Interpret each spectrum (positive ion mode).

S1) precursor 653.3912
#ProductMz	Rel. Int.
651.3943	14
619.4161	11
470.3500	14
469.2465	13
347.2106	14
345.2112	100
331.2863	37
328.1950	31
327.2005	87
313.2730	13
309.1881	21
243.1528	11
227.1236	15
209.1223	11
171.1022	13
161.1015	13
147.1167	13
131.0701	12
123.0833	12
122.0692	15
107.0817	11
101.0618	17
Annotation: The ion is C36H61O6S2+. A better scan would help confirm this. Eluted at 5.6 min.

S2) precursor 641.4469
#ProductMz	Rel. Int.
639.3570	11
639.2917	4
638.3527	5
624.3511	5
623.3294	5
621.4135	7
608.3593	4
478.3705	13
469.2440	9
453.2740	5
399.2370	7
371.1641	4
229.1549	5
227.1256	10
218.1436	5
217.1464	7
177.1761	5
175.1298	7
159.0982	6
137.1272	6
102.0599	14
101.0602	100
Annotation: Tentative composition C32H65O12+. Confidence 0.83. Eluted at 5.5 min.
Annotated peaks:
  m/z 101.0602 C5H9O2+

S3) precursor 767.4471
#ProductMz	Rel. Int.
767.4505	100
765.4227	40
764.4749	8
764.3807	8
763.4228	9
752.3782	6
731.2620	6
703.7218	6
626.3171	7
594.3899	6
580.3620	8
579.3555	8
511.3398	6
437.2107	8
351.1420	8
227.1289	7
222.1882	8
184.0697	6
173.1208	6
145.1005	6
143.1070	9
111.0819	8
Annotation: Small ions: 145.1005 C11H13+, 143.1070 C8H15O2+. Eluted at 5.4 min.

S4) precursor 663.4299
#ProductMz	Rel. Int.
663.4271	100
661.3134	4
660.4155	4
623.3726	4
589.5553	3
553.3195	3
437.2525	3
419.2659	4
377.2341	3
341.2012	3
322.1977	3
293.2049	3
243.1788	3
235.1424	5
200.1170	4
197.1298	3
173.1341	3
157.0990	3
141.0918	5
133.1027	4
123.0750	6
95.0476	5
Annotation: Tentative composition C32H64NaO12+. This ion alone may not settle the call. Eluted at 5.5 min.

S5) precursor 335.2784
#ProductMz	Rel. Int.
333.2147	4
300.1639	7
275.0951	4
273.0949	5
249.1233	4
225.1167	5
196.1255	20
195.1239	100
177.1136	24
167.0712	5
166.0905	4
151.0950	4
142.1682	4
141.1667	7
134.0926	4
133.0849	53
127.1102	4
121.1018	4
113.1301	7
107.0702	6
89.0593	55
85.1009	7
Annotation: Tentative composition C18H39O5+. A better scan would help confirm this. Eluted at 5.7 min.

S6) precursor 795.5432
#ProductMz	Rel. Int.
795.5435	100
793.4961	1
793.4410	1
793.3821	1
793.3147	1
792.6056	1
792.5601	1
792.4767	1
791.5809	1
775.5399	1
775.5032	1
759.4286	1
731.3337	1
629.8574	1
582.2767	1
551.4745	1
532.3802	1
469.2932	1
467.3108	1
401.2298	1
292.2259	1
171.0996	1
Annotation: The ion is C39H80NaO14+. This ion alone may not settle the call. Eluted at 5.6 min.

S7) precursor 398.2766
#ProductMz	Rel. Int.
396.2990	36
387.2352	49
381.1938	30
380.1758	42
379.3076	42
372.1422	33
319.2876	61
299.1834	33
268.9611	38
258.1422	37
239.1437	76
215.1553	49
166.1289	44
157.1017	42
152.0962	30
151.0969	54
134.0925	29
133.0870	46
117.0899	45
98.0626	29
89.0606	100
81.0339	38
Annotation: Small ions: 157.1017 C12H13+, 81.0339 C5H5O+. Eluted at 5.7 min.

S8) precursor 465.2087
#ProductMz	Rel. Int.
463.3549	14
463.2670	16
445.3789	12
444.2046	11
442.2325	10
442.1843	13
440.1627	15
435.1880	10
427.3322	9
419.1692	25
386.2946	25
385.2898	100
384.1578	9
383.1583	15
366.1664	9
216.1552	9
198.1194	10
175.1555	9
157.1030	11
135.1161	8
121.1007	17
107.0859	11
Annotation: Small ions: 135.1161 C10H15+, 121.1007 C9H13+, 107.0859 C8H11+. Eluted at 5.5 min.

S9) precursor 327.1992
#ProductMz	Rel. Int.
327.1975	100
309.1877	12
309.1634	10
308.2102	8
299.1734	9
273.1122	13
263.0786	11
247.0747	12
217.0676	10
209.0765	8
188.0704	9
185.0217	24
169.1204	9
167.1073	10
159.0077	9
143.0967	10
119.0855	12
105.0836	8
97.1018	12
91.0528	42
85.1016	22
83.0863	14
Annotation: Tentative composition C18H31O3S+. Eluted at 5.5 min.

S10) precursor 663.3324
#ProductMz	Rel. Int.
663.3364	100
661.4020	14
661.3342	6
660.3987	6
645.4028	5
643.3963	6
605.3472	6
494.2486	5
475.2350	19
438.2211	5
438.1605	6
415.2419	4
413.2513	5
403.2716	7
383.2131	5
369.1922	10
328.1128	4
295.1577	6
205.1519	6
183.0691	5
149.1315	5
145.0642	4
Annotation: Tentative composition C33H52NaO12+. A better scan would help confirm this. Eluted at 5.4 min.

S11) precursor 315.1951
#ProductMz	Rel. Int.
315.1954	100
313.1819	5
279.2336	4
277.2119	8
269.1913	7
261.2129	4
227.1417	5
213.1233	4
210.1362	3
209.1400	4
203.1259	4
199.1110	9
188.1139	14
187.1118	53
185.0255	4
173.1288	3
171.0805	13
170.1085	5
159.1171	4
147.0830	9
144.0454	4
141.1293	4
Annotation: Tentatively CC(C)c1ccc2c(c1)C(=O)CC1C(C)(C(=O)O)CCCC21C or a related isomer (C20H26O3, [M+H]+). Likely class: Prenol lipids. Confidence 0.65. Eluted at 5.5 min.
Annotated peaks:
  m/z 159.1171 C12H15+
  m/z 171.0805 C12H11O+
  m/z 187.1118 C13H15O+
  m/z 199.1110 C14H15O+
  m/z 227.1417 C16H19O+
  m/z 315.1954 C20H27O3+ precursor
Possible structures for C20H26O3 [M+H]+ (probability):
  CC(C)c1ccc2c(c1)C(=O)CC1C(C)(C(=O)O)CCCC21C, p=0.43
  CC(C)c1ccc2c(c1)C(=O)C(O)C1C(C)(C=O)CCCC21C, p=0.04
  something else, p=0.53

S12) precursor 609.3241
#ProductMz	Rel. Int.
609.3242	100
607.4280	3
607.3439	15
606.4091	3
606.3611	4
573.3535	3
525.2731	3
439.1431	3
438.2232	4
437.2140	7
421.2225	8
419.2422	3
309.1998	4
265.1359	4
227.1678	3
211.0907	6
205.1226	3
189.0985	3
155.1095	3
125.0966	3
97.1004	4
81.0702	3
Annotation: Tentative composition C30H50NaO11+. This ion alone may not settle the call. Eluted at 5.4 min.

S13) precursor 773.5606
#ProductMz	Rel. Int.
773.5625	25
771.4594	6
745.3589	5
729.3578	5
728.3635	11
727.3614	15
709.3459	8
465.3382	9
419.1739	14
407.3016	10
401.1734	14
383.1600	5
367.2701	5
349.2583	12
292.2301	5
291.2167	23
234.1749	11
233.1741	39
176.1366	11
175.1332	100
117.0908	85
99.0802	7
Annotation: Tentatively CC(O)COC(C)COC(C)COC(C)COC(C)COC(C)COC(C)COC(C)COC(C)COC(C)COC(C)COC(C)COC(C)CO (C39H80O14, [M+H]+). Likely class: Organooxygen compounds. Confidence 0.66. Eluted at 5.6 min.
Annotated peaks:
  m/z 99.0802 C6H11O+
  m/z 117.0908 C6H13O2+
  m/z 175.1332 C9H19O3+
  m/z 233.1741 C12H25O4+
  m/z 291.2167 C15H31O5+
  m/z 349.2583 C18H37O6+
  m/z 367.2701 C18H39O7+
  m/z 419.1739 C15H31O13+
  m/z 773.5625 C39H81O14+ precursor
Possible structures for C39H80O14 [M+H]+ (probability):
  CC(O)COC(C)COC(C)COC(C)COC(C)COC(C)COC(C)COC(C)COC(C)COC(C)COC(C)COC(C)COC(C)CO, p=0.66
  something else, p=0.34

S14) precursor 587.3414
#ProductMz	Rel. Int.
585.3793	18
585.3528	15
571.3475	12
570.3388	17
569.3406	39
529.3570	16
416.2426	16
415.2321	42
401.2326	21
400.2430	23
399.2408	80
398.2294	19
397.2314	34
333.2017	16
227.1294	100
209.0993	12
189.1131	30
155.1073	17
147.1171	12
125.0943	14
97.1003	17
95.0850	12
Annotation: Tentative composition C30H51O11+. A better scan would help confirm this. Eluted at 5.4 min.

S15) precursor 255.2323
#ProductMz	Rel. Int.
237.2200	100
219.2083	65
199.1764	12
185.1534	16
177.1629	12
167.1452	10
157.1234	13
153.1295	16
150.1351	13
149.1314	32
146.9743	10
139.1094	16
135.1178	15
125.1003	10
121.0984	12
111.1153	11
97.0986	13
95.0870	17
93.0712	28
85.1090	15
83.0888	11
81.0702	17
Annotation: A weak lead: FA 16:1, C16H30O2, [M+H]+. Eluted at 5.5 min.
